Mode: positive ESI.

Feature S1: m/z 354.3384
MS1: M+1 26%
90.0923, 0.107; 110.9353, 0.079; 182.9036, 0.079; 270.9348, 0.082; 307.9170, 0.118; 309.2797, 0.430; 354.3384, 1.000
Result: Ion formula probably C22H44NO2+. This scan alone may not settle the call. Retention 23.1 min. CE 25.

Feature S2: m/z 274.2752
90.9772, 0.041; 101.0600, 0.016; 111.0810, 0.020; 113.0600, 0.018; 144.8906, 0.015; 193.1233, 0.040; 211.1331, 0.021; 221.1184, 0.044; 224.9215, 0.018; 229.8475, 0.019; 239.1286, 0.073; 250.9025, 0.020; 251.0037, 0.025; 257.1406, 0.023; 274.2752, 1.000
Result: Ion formula probably C16H36NO2+. The spectrum may be mixed. Retention 23.1 min. CE 25.

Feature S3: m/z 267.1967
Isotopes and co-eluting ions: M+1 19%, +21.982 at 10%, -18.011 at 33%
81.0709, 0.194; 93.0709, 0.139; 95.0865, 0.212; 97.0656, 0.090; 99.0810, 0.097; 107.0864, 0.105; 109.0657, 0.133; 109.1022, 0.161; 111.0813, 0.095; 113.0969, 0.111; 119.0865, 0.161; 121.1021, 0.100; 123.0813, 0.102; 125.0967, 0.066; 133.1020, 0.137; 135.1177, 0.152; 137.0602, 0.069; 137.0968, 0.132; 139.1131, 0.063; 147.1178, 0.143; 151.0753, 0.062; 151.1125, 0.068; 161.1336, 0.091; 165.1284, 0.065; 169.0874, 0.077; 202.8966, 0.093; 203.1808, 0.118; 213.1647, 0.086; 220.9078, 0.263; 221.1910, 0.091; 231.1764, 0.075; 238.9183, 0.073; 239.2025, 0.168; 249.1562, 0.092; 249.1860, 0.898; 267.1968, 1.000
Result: Ion formula C16H27O3+; adduct and structure open. Retention 23.0 min. CE 25.
Peaks: 81.0709: C6H9+; 93.0709: C7H9+; 95.0865: C7H11+; 97.0656: C6H9O+; 99.0810: C6H11O+; 107.0864: C8H11+; 109.0657: C7H9O+; 109.1022: C8H13+; 111.0813: C7H11O+; 113.0969: C7H13O+; 119.0865: C9H11+; 121.1021: C9H13+; 123.0813: C8H11O+; 125.0967: C8H13O+; 133.1020: C10H13+; 135.1177: C10H15+; 137.0602: C8H9O2+; 137.0968: C9H13O+; 139.1131: C9H15O+; 147.1178: C11H15+; 151.1125: C10H15O+; 161.1336: C12H17+; 165.1284: C11H17O+; 169.0874: C9H13O3+ (C7H14 lost); 203.1808: C15H23+ (CH2O2 + H2O lost); 213.1647: C16H21+ (3 H2O lost); 221.1910: C15H25O+ (CH2O2 lost); 231.1764: C16H23O+ (2 H2O lost); 239.2025: C15H27O2+ (CO lost); 267.1968: C16H27O3+ (precursor)

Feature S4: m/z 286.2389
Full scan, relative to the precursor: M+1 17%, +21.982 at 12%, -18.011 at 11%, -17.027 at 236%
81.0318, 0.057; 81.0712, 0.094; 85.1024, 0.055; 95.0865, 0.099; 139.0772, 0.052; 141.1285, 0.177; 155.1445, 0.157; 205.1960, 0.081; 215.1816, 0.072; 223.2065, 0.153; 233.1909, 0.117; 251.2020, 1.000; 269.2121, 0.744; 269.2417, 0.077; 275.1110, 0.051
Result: C16H32NO3+; most likely C16H28O3 as [M+NH4]+. No structure assigned. Retention 23.1 min. CE 25.
Peaks: 81.0712: C6H9+; 85.1024: C6H13+; 95.0865: C7H11+; 139.0772: C8H11O2+; 141.1285: C9H17O+; 155.1445: C10H19O+; 205.1960: C15H25+ (CH7NO3 lost); 215.1816: C16H23+ (H9NO3 lost); 251.2020: C16H27O2+ (H2O + NH3 lost)

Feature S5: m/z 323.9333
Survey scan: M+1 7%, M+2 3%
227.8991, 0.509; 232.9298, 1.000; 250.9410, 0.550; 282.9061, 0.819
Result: Reads as inorganic or metal-containing ion. Retention 23.0 min. CE 25.

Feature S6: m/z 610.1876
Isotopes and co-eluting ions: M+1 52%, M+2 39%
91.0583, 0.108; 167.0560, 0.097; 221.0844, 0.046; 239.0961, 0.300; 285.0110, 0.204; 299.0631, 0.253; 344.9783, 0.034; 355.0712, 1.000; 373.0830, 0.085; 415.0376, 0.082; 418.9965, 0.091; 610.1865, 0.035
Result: Reads as siloxane background ion. Retention 23.1 min. CE 25.

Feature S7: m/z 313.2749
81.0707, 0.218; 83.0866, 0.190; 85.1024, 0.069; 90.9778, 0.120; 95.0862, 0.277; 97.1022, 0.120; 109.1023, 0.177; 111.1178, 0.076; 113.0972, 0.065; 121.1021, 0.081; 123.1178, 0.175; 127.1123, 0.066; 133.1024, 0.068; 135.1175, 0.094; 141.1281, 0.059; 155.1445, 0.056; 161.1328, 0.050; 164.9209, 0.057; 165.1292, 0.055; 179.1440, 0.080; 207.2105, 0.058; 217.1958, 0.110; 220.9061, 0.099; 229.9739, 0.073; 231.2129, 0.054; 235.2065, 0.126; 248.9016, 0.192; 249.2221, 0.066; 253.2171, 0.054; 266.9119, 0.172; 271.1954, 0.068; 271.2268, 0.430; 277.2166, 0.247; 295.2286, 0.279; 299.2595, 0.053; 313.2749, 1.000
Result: Ion formula C19H37O3+; adduct and structure open. This scan alone may not settle the call. The spectrum may be mixed. Retention 23.0 min. CE 25.

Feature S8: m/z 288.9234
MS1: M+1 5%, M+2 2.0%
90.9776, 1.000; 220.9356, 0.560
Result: Reads as inorganic or metal-containing ion. Retention 23.1 min. CE 25.

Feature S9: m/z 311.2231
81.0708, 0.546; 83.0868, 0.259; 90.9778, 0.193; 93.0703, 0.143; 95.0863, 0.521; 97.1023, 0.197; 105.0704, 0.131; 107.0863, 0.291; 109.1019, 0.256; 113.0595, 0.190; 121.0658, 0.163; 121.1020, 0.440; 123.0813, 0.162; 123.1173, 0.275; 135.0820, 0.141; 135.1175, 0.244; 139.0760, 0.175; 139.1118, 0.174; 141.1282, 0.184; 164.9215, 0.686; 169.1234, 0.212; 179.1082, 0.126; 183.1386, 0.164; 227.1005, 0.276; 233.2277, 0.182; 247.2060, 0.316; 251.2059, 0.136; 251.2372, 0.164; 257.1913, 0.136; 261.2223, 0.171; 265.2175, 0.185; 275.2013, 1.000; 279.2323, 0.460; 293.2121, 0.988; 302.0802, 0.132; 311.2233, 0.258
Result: Ion formula C18H31O4+; adduct and structure open. The spectrum may be mixed. Retention 23.1 min. CE 25.
Peaks: 81.0708: C6H9+; 83.0868: C6H11+; 93.0703: C7H9+; 95.0863: C7H11+; 97.1023: C7H13+; 105.0704: C8H9+; 107.0863: C8H11+; 109.1019: C8H13+; 121.0658: C8H9O+; 121.1020: C9H13+; 123.0813: C8H11O+; 123.1173: C9H15+; 135.0820: C9H11O+; 135.1175: C10H15+; 139.0760: C8H11O2+; 141.1282: C9H17O+; 169.1234: C10H17O2+; 179.1082: C11H15O2+; 183.1386: C11H19O2+; 233.2277: C17H29+ (CH2O4 lost); 257.1913: C18H25O+ (3 H2O lost); 265.2175: C17H29O2+ (CH2O2 lost); 311.2233: C18H31O4+ (precursor)

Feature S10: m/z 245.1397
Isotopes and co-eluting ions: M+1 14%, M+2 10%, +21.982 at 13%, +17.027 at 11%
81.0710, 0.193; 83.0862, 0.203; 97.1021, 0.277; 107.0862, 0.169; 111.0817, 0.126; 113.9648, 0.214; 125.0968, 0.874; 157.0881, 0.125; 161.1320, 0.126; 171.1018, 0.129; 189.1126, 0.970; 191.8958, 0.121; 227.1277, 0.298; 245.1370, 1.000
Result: Losses from the precursor: C6H10O5 to 83.0862. Fragments with one fitting formula: 125.0968 C8H13O+, 111.0817 C7H11O+, 107.0862 C8H11+, 97.1021 C7H13+, 83.0862 C6H11+, 81.0710 C6H9+. Retention 23.1 min. CE 25.

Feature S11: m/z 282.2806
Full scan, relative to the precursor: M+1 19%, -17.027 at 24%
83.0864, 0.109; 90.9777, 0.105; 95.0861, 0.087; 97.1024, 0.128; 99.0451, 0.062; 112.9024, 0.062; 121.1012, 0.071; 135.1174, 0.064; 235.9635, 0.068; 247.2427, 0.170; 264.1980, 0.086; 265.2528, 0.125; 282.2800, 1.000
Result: Ion formula C18H36NO+; adduct and structure open. Retention 23.1 min. CE 25.

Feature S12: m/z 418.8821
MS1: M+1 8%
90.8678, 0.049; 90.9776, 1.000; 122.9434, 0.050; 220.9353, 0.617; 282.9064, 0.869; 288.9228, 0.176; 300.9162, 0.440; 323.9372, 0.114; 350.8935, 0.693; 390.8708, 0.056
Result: Reads as inorganic or metal-containing ion. Retention 23.0 min. CE 25.

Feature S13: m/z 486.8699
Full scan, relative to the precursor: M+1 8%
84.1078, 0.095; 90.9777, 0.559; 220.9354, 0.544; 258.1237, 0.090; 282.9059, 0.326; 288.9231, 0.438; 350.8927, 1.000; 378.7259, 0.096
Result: Reads as inorganic or metal-containing ion. Retention 23.1 min. CE 25.

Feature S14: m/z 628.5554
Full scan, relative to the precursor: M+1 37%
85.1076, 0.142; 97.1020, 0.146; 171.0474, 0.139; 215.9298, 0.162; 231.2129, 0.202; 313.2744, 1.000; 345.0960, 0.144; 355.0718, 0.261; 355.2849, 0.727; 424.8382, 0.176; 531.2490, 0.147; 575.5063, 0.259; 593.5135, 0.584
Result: Ion formula probably C37H74NO6+. This scan alone may not settle the call. Retention 23.1 min. CE 25.

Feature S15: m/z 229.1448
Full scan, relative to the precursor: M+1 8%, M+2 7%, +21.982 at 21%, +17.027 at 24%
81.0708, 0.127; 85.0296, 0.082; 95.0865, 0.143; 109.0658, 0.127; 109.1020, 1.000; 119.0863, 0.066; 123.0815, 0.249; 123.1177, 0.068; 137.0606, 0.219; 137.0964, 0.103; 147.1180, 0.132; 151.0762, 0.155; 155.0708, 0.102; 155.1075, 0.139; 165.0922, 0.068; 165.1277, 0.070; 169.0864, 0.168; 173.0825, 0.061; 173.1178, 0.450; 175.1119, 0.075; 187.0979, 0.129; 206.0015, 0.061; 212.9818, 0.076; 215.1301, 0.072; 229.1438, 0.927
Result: Losses from the precursor: C3H6 to 187.0979. Fragments with one fitting formula: 173.0825 C8H13O4+, 123.1177 C9H15+, 123.0815 C8H11O+, 109.1020 C8H13+, 109.0658 C7H9O+, 95.0865 C7H11+, 85.0296 C4H5O2+, 81.0708 C6H9+. Retention 23.1 min. CE 25.

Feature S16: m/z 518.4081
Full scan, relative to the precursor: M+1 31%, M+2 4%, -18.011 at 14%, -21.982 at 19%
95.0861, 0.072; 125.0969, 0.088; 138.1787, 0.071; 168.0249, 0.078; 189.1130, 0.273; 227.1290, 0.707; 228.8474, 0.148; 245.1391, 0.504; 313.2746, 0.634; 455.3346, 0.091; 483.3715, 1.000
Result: Ion formula probably C28H56NO7+. Retention 23.1 min. CE 25.
Peaks: 95.0861: C7H11+; 125.0969: C8H13O+; 189.1130: C9H17O4+; 227.1290: C12H19O4+; 483.3715: C28H51O6+ (H2O + NH3 lost)

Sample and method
Organism: Mus musculus
Mass spectrometer: Thermo Q Exactive Plus Orbitrap
Sample metadata: time: 16 weeks; material: liver; treatment: normal diet; genotype: wild type; method: positive mode, reversed phase C18; chromatography: Reversed phase; ACQUITY UPLC CSH C18 (100 x 2.1mm,1.7um)
Dataset: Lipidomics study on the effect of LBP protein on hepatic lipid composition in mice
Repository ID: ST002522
